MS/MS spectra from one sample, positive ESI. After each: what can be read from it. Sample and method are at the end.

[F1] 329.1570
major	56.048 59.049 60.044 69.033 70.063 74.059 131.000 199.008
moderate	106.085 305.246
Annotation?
Small ions: 106.085 C4H12NO2+, 74.059 C3H8NO+, 60.044 C2H6NO+, 59.049 C3H7O+. RT = 1.9 min

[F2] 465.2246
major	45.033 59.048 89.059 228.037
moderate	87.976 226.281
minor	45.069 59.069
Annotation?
Small ions: 89.059 C4H9O2+, 59.048 C3H7O+, 45.069 C3H9+, 45.033 C2H5O+. Commonly read as 89.059 (polyethylene glycol unit), though other structures fit. Formula candidates: C26H34NaO6+ (score 0.21, explains 80%). RT = 3.9 min

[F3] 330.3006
major	330.300 [C19H40NO3+ (precursor)]
moderate	257.127 270.278 [C17H36NO+ (C2H4O2 lost)]
minor	71.085 [C5H11+] 74.060 [C3H8NO+] 87.044 [C4H7O2+] 90.092 [C4H12NO+] 155.105 [C9H15O2+ (C10H25NO lost)] 195.082 195.137 201.056 223.803 242.038 244.260 255.840 256.264 [C16H34NO+ (C3H6O2 lost)] 258.132 261.209 271.107 285.183 289.296 312.286 313.021
Best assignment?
Best ion formula, uncertain: C19H40NO3+. (p = 0.84). RT = 1.7 min.
Ranked candidates for C19H36O3 [M+NH4]+: 3-oxo-nonadecanoic acid, CCCCCCCCCCCCCCCCC(=O)CC(=O)O, p=14% | other, p=86%

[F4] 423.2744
major	43.018 [C2H3O+] 55.017 [C3H3O+] 67.054 [C5H7+] 69.033 [C4H5O+] 69.069 [C5H9+] 81.069 [C6H9+] 91.053 [C7H7+] 93.068 95.084 [C7H11+] 107.086 [C8H11+] 109.065 [C7H9O+] 117.069 [C9H9+] 121.101 [C9H13+]
moderate	41.037 [C3H5+] 43.053 [C3H7+] 53.038 [C4H5+] 56.021 71.011 79.053 [C6H7+] 81.034 [C5H5O+] 99.045 [C5H7O2+] 111.043 [C6H7O2+] 119.084 121.066 [C8H9O+] 133.064 [C9H9O+] 133.102 [C10H13+] 135.083 145.104 146.106 171.114 181.049 [C9H9O4+] 187.113 201.163 [C15H21+] 209.131 [C16H17+] 215.142 [C15H19O+] 249.147 [C15H21O3+ (C9H18O3 lost)]
What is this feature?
Best ion formula, uncertain: C24H39O6+. (p = 0.59). RT = 2.7 min

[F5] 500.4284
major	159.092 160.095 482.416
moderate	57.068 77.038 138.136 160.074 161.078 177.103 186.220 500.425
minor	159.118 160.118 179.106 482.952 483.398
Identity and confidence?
[M+H]+ of C32H54N2O2; a weak lead is N-behenoyl-5-hydroxytryptamide, CCCCCCCCCCCCCCCCCCCCCC(=O)NCCc1c[nH]c2ccc(O)cc12 or something close to it. What was isolated is the M+1 isotope of that ion. (p = 0.55). RT = 7.0 min

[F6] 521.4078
major	196.085 [C12H13NaO+•] 521.405 [C32H54N2NaO2+ (precursor)]
moderate	434.056
minor	196.127 354.199
Identity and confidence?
Likely N-behenoyl-5-hydroxytryptamide, CCCCCCCCCCCCCCCCCCCCCC(=O)NCCc1c[nH]c2ccc(O)cc12 or a close isomer (C32H54N2O2, [M+Na]+). Class: Indoles and derivatives. Another ion of the same compound would help confirm this. (p = 0.71). RT = 6.7 min

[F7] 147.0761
major	56.049 [C3H6N+ (C2H5NO3 lost)]
moderate	41.037 84.044 [C4H6NO+ (CH5NO2 lost)]
What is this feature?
Likely Glutamine, NC(=O)CCC(N)C(=O)O (C5H10N2O3, [M+H]+). Class: Carboxylic acids and derivatives. (p = 0.88). RT = 0.5 min.
Ranked candidates for C5H10N2O3 [M+H]+: Glutamine, NC(=O)CCC(N)C(=O)O, p=88% | other, p=12%

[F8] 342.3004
major	60.044 [C2H6NO+]
moderate	42.033 [C2H4N+] 44.049 [C2H6N+] 55.052 58.064 [C3H8N+] 67.054 [C5H7+] 69.070 [C5H9+] 70.065 [C4H8N+] 71.085 [C5H11+] 72.044 [C3H6NO+] 79.054 [C6H7+] 81.068 88.075 [C4H10NO+] 93.069 [C7H9+] 94.064 [C6H8N+] 95.085 [C7H11+] 107.086 [C8H11+]
minor	43.053 55.017 [C3H3O+] 56.048 [C3H6N+] 83.084 111.080 [C7H11O+] 120.078 133.101 [C10H13+] 298.270
Which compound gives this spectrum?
Likely formula C20H39NO3 ([M+H]+, ion C20H40NO3+). (p = 0.84). RT = 1.8 min

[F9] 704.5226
major	81.069 [C6H9+] 575.503 [C37H67O4+ (CH8NO4P lost)]
moderate	57.070 [C4H9+] 60.043 [C2H6NO+] 69.071 [C5H9+] 71.085 [C5H11+] 79.055 [C6H7+] 95.084 [C7H11+] 97.099 102.092 [C5H12NO+] 123.116 [C9H15+] 137.130 263.237 [C18H31O+]
minor	41.038 [C3H5+] 57.033 [C3H5O+] 61.048 101.071 141.163 [C10H21+] 147.117 [C11H15+] 195.175 [C13H23O+] 207.032 245.226 [C18H29+] 269.170 549.484 [C35H65O4+ (C3H10NO4P lost)]
Best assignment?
Ion formula C38H75NO8P+; adduct and structure open. Class: Glycerophospholipids. (p = 0.98). RT = 8.0 min.
Ranked candidates for C38H71O8P [M+NH4]+: CCCCCC=CCC=CCCCCCCCC(=O)OC(COC(=O)CCCCCCCCCCCCCCC)COP(=O)(O)OC, p=30% | CCCCCC=CCC=CCCCCCCCCCC(=O)OC(COC(=O)CCCCCCCCCCCCC)COP(=O)(O)OC, p=3% | other, p=67%

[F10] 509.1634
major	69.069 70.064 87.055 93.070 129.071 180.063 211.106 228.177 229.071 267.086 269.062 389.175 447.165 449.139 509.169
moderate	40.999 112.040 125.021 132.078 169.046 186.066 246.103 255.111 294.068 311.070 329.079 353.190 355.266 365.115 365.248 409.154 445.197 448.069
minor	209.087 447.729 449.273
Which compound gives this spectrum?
Neutral losses: C2H4O2 to 449.139. Small ions: 129.071 C10H9+, 112.040 C5H6NO2+, 93.070 C7H9+, 87.055 C3H7N2O+, 70.064 C4H8N+, 69.069 C5H9+. Commonly read as 70.064 (proline immonium), though other structures fit. RT = 1.5 min

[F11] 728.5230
major	57.068 67.054 [C5H7+] 69.069 [C5H9+] 81.069 [C6H9+] 95.084 110.103 121.099 123.115 135.116 [C10H15+] 599.504 [C39H67O4+ (CH8NO4P lost)]
moderate	87.056 93.069 [C7H9+] 95.105 109.101 [C8H13+] 135.998 147.066 [C6H11O4+] 149.132 [C11H17+] 189.160 263.235 [C18H31O+] 319.258 337.275 573.480 599.903 600.178 600.499 [C38H66NO4+ (C2H9O4P lost)] 600.852
minor	69.092 79.051 95.123 239.240 599.565 600.616
Annotation?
Best ion formula, uncertain: C40H75NO8P+. Class: Glycerophospholipids. (p = 0.75). RT = 8.0 min

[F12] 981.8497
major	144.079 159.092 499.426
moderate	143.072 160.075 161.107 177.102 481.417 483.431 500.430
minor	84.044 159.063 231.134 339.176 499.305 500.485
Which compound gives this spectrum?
Small ions: 161.107 C10H13N2+, 84.044 C4H6NO+. RT = 7.1 min

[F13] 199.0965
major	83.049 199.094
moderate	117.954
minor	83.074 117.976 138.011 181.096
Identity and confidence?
Small ions: 83.049 C5H7O+. Formula candidates: C10H15O4+ (score 0.16, explains 36%). RT = 3.3 min

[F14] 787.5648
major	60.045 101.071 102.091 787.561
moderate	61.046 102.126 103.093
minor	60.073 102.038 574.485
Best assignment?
Small ions: 102.126 C6H16N+, 101.071 C4H9N2O+, 60.045 C2H6NO+. RT = 7.2 min

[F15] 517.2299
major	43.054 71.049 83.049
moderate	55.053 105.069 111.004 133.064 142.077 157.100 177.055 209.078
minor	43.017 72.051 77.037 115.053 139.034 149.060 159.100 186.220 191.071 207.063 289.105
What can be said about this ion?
Small ions: 105.069 C8H9+, 55.053 C4H7+, 43.054 C3H7+, 43.017 C2H3O+. RT = 2.8 min

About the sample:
Organism: Thapsia garganica
Preparation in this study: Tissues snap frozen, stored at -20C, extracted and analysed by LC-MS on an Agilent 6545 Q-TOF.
Project: Thapsia Chemical Defense
Keywords: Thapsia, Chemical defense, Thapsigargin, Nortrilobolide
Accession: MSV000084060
